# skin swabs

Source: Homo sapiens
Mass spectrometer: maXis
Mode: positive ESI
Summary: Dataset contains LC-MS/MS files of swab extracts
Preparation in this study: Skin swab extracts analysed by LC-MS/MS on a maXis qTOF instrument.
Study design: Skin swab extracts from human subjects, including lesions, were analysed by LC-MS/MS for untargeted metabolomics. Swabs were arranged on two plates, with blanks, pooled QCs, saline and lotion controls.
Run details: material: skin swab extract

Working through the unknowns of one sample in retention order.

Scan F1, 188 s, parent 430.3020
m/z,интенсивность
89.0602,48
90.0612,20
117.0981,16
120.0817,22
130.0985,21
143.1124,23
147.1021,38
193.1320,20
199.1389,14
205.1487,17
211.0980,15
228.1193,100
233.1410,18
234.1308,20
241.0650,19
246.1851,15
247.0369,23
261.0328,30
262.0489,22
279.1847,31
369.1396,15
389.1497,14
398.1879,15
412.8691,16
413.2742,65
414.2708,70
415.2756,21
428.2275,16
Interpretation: Neutral losses: NH3 to 413.2742. Low-mass fragments fit 89.0602 C4H9O2+.

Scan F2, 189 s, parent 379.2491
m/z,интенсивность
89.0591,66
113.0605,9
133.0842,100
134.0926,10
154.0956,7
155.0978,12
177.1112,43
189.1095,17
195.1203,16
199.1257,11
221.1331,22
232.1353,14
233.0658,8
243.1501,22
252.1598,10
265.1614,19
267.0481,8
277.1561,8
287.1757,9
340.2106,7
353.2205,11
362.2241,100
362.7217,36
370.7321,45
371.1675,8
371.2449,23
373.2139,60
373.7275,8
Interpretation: Neutral losses: NH3 to 362.2241. Low-mass fragments fit 89.0591 C4H9O2+.

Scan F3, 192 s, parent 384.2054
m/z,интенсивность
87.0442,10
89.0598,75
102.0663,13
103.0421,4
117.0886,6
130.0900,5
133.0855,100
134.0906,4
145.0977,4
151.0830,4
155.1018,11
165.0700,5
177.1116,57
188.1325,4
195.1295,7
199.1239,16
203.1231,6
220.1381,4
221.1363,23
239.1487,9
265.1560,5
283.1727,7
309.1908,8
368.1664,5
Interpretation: Low-mass fragments fit 89.0598 C4H9O2+, 87.0442 C4H7O2+.

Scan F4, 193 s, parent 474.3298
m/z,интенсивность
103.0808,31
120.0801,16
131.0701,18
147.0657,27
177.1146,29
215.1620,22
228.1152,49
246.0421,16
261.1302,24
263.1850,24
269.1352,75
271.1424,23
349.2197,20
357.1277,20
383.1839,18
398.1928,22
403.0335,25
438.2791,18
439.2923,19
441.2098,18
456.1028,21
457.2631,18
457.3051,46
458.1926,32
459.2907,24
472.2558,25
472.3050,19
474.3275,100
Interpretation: Neutral losses: NH3 to 457.3051, H2O + NH3 to 439.2923. Formula candidates: C27H44N3O4+ (score 0.32, explains 53%).

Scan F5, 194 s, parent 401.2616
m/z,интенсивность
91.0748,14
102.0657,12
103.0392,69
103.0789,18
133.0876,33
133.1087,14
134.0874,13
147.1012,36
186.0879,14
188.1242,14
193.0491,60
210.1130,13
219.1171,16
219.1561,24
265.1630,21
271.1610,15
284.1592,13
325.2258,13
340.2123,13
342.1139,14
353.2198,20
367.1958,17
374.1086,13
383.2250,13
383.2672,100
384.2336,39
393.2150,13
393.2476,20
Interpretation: Neutral losses: NH3 to 384.2336. Low-mass fragments fit 91.0748 C4H11O2+.

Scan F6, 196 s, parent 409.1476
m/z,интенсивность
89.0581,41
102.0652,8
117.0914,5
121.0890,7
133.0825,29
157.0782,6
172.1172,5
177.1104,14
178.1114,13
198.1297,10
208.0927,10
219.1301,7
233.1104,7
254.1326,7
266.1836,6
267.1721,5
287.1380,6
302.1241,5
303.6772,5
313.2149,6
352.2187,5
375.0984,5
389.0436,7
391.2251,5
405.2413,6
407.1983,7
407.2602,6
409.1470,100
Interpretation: The ion is C18H26NaO9+. Another ion of the same compound would help confirm this.

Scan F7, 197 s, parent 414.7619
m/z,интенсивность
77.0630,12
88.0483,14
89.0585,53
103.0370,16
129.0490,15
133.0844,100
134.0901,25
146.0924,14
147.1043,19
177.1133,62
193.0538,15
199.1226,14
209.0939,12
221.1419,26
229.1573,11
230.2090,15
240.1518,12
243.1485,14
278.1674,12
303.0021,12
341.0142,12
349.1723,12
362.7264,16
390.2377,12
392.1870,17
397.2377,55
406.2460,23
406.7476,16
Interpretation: Low-mass fragments fit 103.0370 C4H7O3+, 89.0585 C4H9O2+.

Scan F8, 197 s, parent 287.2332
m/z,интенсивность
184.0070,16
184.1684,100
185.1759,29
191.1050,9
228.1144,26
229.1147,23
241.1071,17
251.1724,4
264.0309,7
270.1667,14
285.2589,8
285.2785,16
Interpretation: Formula candidates: C15H31N2O3+ (score 0.10, explains 30%).

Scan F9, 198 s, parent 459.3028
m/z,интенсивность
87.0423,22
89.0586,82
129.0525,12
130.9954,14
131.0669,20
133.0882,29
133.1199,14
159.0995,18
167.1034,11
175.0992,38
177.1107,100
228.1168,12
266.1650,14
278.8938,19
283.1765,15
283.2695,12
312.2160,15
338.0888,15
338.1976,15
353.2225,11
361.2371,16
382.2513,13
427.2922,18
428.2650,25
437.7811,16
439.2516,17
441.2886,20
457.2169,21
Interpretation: Neutral losses: H2O to 441.2886, C6H8O6 to 283.2695. Low-mass fragments fit 89.0586 C4H9O2+, 87.0423 C4H7O2+.

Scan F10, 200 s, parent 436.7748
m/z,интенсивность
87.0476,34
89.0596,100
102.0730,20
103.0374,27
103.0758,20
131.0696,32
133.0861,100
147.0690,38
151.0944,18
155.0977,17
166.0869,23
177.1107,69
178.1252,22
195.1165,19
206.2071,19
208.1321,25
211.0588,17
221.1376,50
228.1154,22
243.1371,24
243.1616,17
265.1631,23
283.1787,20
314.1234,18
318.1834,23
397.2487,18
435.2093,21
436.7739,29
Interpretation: Low-mass fragments fit 103.0374 C4H7O3+, 89.0596 C4H9O2+.

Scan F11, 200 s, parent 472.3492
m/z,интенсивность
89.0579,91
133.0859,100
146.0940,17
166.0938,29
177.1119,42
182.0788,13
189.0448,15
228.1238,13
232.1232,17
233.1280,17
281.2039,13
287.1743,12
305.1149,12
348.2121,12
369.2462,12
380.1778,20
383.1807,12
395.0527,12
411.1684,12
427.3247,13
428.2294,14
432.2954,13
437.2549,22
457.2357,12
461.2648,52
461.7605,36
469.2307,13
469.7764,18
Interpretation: Neutral losses: CH3NO to 427.3247. Low-mass fragments fit 89.0579 C4H9O2+.

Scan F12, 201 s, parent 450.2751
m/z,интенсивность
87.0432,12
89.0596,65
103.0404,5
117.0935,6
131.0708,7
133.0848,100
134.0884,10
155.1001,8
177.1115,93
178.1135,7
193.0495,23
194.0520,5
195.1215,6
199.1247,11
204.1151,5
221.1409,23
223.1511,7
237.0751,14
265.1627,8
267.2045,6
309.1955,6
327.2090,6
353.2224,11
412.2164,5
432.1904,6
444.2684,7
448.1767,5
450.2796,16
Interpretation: Low-mass fragments fit 89.0596 C4H9O2+, 87.0432 C4H7O2+.

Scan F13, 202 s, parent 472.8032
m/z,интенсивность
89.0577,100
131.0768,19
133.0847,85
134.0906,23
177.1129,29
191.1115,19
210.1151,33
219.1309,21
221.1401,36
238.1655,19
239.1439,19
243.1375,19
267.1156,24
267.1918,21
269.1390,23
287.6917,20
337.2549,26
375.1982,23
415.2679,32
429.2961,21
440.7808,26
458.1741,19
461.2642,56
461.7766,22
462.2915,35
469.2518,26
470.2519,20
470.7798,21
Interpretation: Neutral losses: CH4O to 440.7808. Low-mass fragments fit 89.0577 C4H9O2+.

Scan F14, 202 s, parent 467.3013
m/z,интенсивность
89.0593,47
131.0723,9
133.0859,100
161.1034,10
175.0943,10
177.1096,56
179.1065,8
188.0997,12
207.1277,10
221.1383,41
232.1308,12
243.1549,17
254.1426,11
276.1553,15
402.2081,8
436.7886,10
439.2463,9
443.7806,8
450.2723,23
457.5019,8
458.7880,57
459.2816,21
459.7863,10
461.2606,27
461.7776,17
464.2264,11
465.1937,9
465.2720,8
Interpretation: Neutral losses: NH3 to 450.2723. Low-mass fragments fit 89.0593 C4H9O2+.

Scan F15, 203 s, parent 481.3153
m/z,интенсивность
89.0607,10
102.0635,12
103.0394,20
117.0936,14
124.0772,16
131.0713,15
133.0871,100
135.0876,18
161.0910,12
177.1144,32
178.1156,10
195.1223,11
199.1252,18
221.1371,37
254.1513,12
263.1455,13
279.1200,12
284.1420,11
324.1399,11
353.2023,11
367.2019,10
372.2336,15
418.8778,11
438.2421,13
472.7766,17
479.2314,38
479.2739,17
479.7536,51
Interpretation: Low-mass fragments fit 124.0772 C7H10NO+, 89.0607 C4H9O2+.
